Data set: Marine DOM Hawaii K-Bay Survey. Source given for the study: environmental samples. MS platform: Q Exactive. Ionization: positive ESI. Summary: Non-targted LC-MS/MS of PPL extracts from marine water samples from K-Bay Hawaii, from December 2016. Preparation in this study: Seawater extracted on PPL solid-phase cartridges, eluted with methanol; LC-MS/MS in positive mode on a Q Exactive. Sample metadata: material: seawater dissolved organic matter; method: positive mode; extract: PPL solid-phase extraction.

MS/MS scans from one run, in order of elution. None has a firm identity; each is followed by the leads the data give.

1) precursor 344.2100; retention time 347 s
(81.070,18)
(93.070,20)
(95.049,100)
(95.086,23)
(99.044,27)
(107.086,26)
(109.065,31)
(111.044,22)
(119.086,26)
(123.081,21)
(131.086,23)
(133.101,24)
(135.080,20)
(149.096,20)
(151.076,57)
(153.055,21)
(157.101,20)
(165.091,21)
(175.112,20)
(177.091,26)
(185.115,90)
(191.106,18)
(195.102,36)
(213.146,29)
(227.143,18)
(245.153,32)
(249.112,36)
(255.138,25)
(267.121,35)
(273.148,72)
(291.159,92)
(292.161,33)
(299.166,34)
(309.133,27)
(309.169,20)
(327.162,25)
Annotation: Fragments with one fitting formula: 157.101 C12H13+, 133.101 C10H13+, 131.086 C10H11+, 119.086 C9H11+, 109.065 C7H9O+, 107.086 C8H11+, 95.086 C7H11+, 93.070 C7H9+, 81.070 C6H9+. No confident formula. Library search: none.

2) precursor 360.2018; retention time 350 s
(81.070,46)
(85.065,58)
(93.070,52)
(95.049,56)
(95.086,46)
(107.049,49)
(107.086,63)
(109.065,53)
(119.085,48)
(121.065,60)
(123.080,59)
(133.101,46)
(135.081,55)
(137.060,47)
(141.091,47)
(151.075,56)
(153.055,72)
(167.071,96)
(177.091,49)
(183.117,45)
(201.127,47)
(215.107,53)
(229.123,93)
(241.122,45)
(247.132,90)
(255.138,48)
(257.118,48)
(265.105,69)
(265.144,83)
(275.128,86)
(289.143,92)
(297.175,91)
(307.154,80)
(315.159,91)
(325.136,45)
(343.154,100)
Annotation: Ion formula probably C17H30NO7+. The call may need more than this one scan. (p = 0.58).
Peaks:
- 307.154 C17H23O5+ loss of 2 H2O + NH3
- 289.143 C17H21O4+ loss of H9NO3
- 275.128 C16H19O4+ loss of CH11NO3
- 265.144 C15H21O4+ loss of C2H9NO3
- 257.118 C16H17O3+
- 247.132 C15H19O3+
- 241.122 C16H17O2+
- 229.123 C15H17O2+
- 215.107 C14H15O2+
- 201.127 C14H17O+
- 183.117 C14H15+
- 177.091 C11H13O2+
- 167.071 C9H11O3+
- 153.055 C8H9O3+
- 151.075 C9H11O2+
- 141.091 C8H13O2+
- 137.060 C8H9O2+
- 135.081 C9H11O+
- 133.101 C10H13+
- 123.080 C8H11O+
- 121.065 C8H9O+
- 119.085 C9H11+
- 109.065 C7H9O+
- 107.086 C8H11+
- 107.049 C7H7O+
- 95.086 C7H11+
- 95.049 C6H7O+
- 93.070 C7H9+
- 85.065 C5H9O+
- 81.070 C6H9+

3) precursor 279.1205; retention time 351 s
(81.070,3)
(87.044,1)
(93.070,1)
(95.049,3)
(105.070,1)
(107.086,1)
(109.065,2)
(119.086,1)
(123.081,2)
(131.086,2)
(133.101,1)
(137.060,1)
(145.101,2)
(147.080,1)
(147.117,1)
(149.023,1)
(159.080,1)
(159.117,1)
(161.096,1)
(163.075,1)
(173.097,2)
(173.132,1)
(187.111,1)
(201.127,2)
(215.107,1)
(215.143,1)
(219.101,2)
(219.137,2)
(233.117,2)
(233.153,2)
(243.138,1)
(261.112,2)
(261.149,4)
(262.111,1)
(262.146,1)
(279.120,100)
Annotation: Ion formula C13H20NaO5+; adduct and structure open. This ion alone may not settle the call. (p = 0.98).
Peaks:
- 279.120 C13H20NaO5+ (precursor)
- 219.101 C13H15O3+ loss of H5NaO2
- 187.111 C13H15O+ loss of H5NaO4
- 173.097 C12H13O+
- 163.075 C10H11O2+
- 161.096 C11H13O+
- 159.117 C12H15+
- 159.080 C11H11O+
- 149.023 C8H5O3+
- 147.117 C11H15+
- 147.080 C10H11O+
- 145.101 C11H13+
- 137.060 C8H9O2+
- 133.101 C10H13+
- 131.086 C10H11+
- 123.081 C8H11O+
- 119.086 C9H11+
- 109.065 C7H9O+
- 107.086 C8H11+
- 105.070 C8H9+
- 95.049 C6H7O+
- 93.070 C7H9+
- 87.044 C4H7O2+
- 81.070 C6H9+

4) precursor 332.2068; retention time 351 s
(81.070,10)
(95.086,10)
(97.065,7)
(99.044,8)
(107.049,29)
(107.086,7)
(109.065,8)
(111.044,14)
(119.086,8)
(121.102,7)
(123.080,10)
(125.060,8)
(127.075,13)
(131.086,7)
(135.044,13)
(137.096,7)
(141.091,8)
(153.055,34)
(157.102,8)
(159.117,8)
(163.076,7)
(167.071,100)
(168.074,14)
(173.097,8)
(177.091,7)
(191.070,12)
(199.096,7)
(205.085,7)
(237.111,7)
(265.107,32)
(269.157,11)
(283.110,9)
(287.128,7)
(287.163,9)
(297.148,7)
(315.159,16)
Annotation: Ion formula probably C16H30NO6+. (p = 0.63).
Peaks:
- 199.096 C10H15O4+
- 177.091 C11H13O2+
- 173.097 C12H13O+
- 167.071 C9H11O3+
- 163.076 C10H11O2+
- 159.117 C12H15+
- 157.102 C12H13+
- 153.055 C8H9O3+
- 141.091 C8H13O2+
- 137.096 C9H13O+
- 135.044 C8H7O2+
- 131.086 C10H11+
- 127.075 C7H11O2+
- 125.060 C7H9O2+
- 123.080 C8H11O+
- 121.102 C9H13+
- 119.086 C9H11+
- 111.044 C6H7O2+
- 109.065 C7H9O+
- 107.086 C8H11+
- 107.049 C7H7O+
- 99.044 C5H7O2+
- 97.065 C6H9O+
- 95.086 C7H11+
- 81.070 C6H9+

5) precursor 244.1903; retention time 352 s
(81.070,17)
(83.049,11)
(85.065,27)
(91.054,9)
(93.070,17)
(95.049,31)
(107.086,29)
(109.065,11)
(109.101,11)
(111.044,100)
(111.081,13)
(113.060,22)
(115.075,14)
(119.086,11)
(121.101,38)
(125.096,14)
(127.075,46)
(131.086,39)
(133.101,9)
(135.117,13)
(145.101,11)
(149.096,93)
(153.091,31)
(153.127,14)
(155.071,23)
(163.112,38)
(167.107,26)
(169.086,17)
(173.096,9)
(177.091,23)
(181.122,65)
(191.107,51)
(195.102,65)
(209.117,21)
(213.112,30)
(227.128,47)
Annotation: Ion formula probably C13H26NO3+. (p = 0.82).
Peaks:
- 181.122 C11H17O2+ loss of C2H9NO
- 167.107 C10H15O2+ loss of C3H11NO
- 163.112 C11H15O+ loss of C2H11NO2
- 153.127 C10H17O+ loss of C3H9NO2
- 149.096 C10H13O+ loss of C3H13NO2
- 145.101 C11H13+ loss of C2H13NO3
- 135.117 C10H15+
- 133.101 C10H13+
- 131.086 C10H11+
- 127.075 C7H11O2+
- 125.096 C8H13O+
- 121.101 C9H13+
- 119.086 C9H11+
- 115.075 C6H11O2+
- 113.060 C6H9O2+
- 111.081 C7H11O+
- 111.044 C6H7O2+
- 109.101 C8H13+
- 109.065 C7H9O+
- 107.086 C8H11+
- 95.049 C6H7O+
- 93.070 C7H9+
- 91.054 C7H7+
- 85.065 C5H9O+
- 83.049 C5H7O+
- 81.070 C6H9+

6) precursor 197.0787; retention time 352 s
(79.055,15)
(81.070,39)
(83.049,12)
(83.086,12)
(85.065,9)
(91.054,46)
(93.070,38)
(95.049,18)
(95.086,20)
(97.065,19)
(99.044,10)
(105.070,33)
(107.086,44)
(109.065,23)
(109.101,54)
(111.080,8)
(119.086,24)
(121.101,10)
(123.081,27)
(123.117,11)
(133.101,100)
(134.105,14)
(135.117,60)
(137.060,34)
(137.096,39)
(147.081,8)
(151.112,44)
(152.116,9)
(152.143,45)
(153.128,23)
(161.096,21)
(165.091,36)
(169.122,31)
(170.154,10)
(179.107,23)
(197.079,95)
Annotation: Ion formula C8H14NaO4+; adduct and structure open. This ion alone may not settle the call.

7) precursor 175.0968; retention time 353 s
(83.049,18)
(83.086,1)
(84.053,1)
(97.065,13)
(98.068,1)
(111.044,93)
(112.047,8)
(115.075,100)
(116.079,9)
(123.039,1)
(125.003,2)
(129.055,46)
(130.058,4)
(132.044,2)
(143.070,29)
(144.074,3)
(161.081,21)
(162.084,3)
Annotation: [M+H]+ of C8H14O4, probably Dimethyl adipate, COC(=O)CCCCC(=O)OC. Likely class: Fatty Acyls. (p = 0.76).
Possible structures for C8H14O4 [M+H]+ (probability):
- Dimethyl adipate, COC(=O)CCCCC(=O)OC (0.76)
- not listed (0.24)
Peaks:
- 161.081 C7H13O4+ loss of CH2
- 143.070 C7H11O3+ loss of CH4O
- 129.055 C6H9O3+ loss of C2H6O
- 115.075 C6H11O2+ from *CCCCC(=O)OC
- 111.044 C6H7O2+ loss of C2H8O2
- 97.065 C6H9O+ loss of C2H6O3
- 83.049 C5H7O+ loss of C3H8O3

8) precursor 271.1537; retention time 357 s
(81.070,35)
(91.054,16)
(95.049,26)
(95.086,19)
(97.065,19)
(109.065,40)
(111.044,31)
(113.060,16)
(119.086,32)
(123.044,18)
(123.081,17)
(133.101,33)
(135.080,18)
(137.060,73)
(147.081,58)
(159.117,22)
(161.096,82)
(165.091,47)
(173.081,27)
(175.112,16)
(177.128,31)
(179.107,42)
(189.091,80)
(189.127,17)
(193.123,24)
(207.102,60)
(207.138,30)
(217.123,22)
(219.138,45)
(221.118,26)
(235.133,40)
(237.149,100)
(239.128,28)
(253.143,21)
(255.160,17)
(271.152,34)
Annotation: Ion formula probably C14H23O5+. (p = 0.89).
Peaks:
- 271.152 C14H23O5+ (precursor)
- 253.143 C14H21O4+ loss of H2O
- 239.128 C13H19O4+ loss of CH4O
- 235.133 C14H19O3+ loss of 2 H2O
- 221.118 C13H17O3+ loss of CH6O2
- 217.123 C14H17O2+ loss of 3 H2O
- 207.138 C13H19O2+ loss of CH2O2 + H2O
- 207.102 C12H15O3+ loss of C2H8O2
- 193.123 C12H17O2+ loss of C2H6O3
- 189.127 C13H17O+ loss of CH6O4
- 189.091 C12H13O2+ loss of C2H10O3
- 179.107 C11H15O2+ loss of C3H8O3
- 177.128 C12H17O+ loss of C2H6O4
- 175.112 C12H15O+ loss of C2H8O4
- 173.081 C8H13O4+ loss of C6H10O
- 165.091 C10H13O2+
- 161.096 C11H13O+
- 159.117 C12H15+
- 147.081 C10H11O+
- 137.060 C8H9O2+
- 135.080 C9H11O+
- 133.101 C10H13+
- 123.081 C8H11O+
- 123.044 C7H7O2+
- 119.086 C9H11+
- 113.060 C6H9O2+
- 111.044 C6H7O2+
- 109.065 C7H9O+
- 97.065 C6H9O+
- 95.086 C7H11+
- 95.049 C6H7O+
- 91.054 C7H7+
- 81.070 C6H9+

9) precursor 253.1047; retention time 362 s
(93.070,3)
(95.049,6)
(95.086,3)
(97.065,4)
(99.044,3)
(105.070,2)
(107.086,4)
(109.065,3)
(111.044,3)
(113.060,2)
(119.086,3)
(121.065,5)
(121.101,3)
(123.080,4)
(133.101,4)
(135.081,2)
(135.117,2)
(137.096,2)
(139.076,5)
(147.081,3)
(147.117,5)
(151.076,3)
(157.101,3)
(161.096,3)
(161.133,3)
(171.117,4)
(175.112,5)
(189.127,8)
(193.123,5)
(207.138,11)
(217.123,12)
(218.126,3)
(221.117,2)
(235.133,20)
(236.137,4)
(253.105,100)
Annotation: Ion C11H18NaO5+, likely [M+Na]+ of C11H18O5; structure open.

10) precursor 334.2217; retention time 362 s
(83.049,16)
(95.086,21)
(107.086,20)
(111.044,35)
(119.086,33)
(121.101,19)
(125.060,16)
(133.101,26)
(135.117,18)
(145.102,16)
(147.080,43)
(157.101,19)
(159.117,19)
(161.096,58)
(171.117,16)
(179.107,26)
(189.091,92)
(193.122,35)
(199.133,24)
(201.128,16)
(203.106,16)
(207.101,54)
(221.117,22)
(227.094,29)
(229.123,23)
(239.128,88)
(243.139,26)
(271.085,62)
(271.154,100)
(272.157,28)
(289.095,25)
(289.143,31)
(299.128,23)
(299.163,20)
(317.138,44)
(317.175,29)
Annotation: Ion formula probably C16H32NO6+. This ion alone may not settle the call. (p = 0.83).
Peaks:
- 271.154 C14H23O5+ loss of C2H9NO
- 239.128 C13H19O4+ loss of C3H13NO2
- 221.117 C13H17O3+
- 203.106 C13H15O2+
- 201.128 C14H17O+
- 199.133 C11H19O3+
- 179.107 C11H15O2+
- 171.117 C13H15+
- 161.096 C11H13O+
- 159.117 C12H15+
- 157.101 C12H13+
- 147.080 C10H11O+
- 145.102 C11H13+
- 135.117 C10H15+
- 133.101 C10H13+
- 125.060 C7H9O2+
- 121.101 C9H13+
- 119.086 C9H11+
- 111.044 C6H7O2+
- 107.086 C8H11+
- 95.086 C7H11+
- 83.049 C5H7O+

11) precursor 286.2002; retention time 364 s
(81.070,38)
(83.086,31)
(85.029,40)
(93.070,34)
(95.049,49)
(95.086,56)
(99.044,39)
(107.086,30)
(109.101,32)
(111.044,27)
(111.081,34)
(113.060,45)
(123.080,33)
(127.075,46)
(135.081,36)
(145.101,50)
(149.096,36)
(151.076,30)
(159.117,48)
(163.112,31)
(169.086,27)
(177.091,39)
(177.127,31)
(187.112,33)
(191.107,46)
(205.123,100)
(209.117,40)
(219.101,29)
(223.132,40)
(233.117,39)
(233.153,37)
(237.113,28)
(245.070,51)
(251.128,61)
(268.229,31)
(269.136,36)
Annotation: Ion formula probably C15H28NO4+. This scan alone may not settle the call. (p = 0.74).
Peaks:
- 233.153 C15H21O2+ loss of 2 H2O + NH3
- 223.132 C13H19O3+ loss of C2H9NO
- 209.117 C12H17O3+ loss of C3H11NO
- 205.123 C13H17O2+ loss of C2H11NO2
- 191.107 C12H15O2+ loss of C3H13NO2
- 187.112 C13H15O+ loss of C2H13NO3
- 177.127 C12H17O+
- 169.086 C9H13O3+
- 159.117 C12H15+
- 151.076 C9H11O2+
- 149.096 C10H13O+
- 145.101 C11H13+
- 135.081 C9H11O+
- 127.075 C7H11O2+
- 123.080 C8H11O+
- 113.060 C6H9O2+
- 111.081 C7H11O+
- 111.044 C6H7O2+
- 109.101 C8H13+
- 107.086 C8H11+
- 99.044 C5H7O2+
- 95.086 C7H11+
- 95.049 C6H7O+
- 93.070 C7H9+
- 85.029 C4H5O2+
- 83.086 C6H11+
- 81.070 C6H9+

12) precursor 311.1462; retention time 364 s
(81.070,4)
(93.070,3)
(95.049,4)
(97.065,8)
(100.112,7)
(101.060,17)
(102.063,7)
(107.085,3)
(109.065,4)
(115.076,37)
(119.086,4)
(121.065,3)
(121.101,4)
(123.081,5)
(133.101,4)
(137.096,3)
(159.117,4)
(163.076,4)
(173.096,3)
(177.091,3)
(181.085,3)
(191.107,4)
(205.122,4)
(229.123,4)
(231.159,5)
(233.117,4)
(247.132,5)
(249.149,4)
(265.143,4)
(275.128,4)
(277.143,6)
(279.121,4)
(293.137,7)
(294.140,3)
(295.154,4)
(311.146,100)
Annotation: Mass differences fit H2O to 293.137, CH4O to 279.121. Fragments with one fitting formula: 159.117 C12H15+, 133.101 C10H13+, 123.081 C8H11O+, 121.101 C9H13+, 119.086 C9H11+, 107.085 C8H11+, 101.060 C5H9O2+, 100.112 C6H14N+, 93.070 C7H9+, 81.070 C6H9+. No confident formula. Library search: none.

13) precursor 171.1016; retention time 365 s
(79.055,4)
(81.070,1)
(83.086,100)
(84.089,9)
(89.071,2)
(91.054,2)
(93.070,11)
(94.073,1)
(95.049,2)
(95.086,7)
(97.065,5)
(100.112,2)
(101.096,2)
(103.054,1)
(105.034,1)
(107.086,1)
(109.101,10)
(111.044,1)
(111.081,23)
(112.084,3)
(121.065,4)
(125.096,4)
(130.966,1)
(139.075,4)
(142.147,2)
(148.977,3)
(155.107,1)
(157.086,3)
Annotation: Ion C9H15O3+, likely [M+H]+ of C9H14O3; structure open. Likely class: Lactones. (p = 0.87).
Peaks:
- 121.065 C8H9O+ loss of CH6O2
- 111.081 C7H11O+ loss of C2H4O2
- 109.101 C8H13+ loss of CH2O3
- 97.065 C6H9O+ loss of C3H6O2
- 95.086 C7H11+ loss of C2H4O3
- 93.070 C7H9+ loss of C2H6O3
- 83.086 C6H11+ loss of C3H4O3

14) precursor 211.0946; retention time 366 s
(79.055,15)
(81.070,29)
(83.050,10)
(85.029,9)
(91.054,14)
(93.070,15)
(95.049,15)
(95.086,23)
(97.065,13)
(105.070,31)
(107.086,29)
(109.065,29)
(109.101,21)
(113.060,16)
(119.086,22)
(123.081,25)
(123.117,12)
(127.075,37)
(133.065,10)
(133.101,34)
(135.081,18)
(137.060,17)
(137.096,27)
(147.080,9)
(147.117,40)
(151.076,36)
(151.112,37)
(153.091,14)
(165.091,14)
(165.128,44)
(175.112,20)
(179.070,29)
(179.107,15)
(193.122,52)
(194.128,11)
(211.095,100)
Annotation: Ion C9H16NaO4+, likely [M+Na]+ of C9H16O4; structure open. (p = 0.71).
Peaks:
- 211.095 C9H16NaO4+ (precursor)
- 153.091 C9H13O2+ loss of H3NaO2
- 151.076 C9H11O2+ loss of H5NaO2
- 137.096 C9H13O+ loss of H3NaO3
- 137.060 C8H9O2+ loss of CH7NaO2
- 135.081 C9H11O+ loss of H5NaO3
- 133.065 C9H9O+ loss of H7NaO3
- 127.075 C7H11O2+ loss of C2H5NaO2
- 123.081 C8H11O+ loss of CH5NaO3
- 119.086 C9H11+ loss of H5NaO4
- 113.060 C6H9O2+ loss of C3H7NaO2
- 109.101 C8H13+
- 109.065 C7H9O+
- 107.086 C8H11+
- 105.070 C8H9+
- 97.065 C6H9O+
- 95.086 C7H11+
- 95.049 C6H7O+
- 93.070 C7H9+
- 91.054 C7H7+
- 85.029 C4H5O2+
- 83.050 C5H7O+
- 81.070 C6H9+
- 79.055 C6H7+

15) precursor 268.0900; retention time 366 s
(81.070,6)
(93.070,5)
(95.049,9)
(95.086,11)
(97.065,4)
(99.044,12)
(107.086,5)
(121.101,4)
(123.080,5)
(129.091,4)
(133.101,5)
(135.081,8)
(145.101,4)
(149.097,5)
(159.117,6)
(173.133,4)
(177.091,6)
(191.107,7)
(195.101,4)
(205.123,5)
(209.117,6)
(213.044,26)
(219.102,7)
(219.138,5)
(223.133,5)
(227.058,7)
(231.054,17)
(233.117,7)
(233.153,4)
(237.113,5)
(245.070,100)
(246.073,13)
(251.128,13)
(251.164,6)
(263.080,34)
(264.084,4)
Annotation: No confident formula. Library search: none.

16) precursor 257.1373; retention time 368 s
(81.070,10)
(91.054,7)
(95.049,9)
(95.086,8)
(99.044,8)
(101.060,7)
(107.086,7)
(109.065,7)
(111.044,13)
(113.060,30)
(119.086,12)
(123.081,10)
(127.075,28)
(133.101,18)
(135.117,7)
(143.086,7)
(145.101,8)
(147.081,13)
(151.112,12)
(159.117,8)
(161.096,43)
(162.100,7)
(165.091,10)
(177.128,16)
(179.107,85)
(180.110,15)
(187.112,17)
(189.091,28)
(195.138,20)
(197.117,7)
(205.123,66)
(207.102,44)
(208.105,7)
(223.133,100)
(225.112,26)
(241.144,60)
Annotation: Ion C13H21O5+, likely [M+H]+ of C13H20O5; structure open. (p = 0.84).
Peaks:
- 225.112 C12H17O4+ loss of CH4O
- 207.102 C12H15O3+ loss of CH6O2
- 197.117 C11H17O3+ loss of C2H4O2
- 195.138 C12H19O2+ loss of CH2O3
- 189.091 C12H13O2+ loss of CH8O3
- 179.107 C11H15O2+ loss of C2H6O3
- 177.128 C12H17O+ loss of CH4O4
- 165.091 C10H13O2+ loss of C3H8O3
- 161.096 C11H13O+ loss of C2H8O4
- 159.117 C12H15+ loss of CH6O5
- 151.112 C10H15O+
- 147.081 C10H11O+
- 145.101 C11H13+
- 143.086 C11H11+
- 135.117 C10H15+
- 133.101 C10H13+
- 127.075 C7H11O2+
- 123.081 C8H11O+
- 119.086 C9H11+
- 113.060 C6H9O2+
- 111.044 C6H7O2+
- 109.065 C7H9O+
- 107.086 C8H11+
- 101.060 C5H9O2+
- 99.044 C5H7O2+
- 95.086 C7H11+
- 95.049 C6H7O+
- 91.054 C7H7+
- 81.070 C6H9+
